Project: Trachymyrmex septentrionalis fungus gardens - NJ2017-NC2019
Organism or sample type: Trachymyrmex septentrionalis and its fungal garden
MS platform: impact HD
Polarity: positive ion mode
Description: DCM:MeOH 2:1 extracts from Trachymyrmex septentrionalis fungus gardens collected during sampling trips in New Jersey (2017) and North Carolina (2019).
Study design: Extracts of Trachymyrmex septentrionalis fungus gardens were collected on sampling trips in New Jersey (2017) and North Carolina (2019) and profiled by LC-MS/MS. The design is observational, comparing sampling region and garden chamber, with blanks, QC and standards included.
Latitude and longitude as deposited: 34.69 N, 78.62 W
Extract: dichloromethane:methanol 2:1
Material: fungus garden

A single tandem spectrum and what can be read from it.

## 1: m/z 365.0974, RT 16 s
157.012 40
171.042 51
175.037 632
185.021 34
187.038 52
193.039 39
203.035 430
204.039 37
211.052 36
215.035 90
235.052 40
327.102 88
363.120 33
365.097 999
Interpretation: No confident formula. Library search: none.
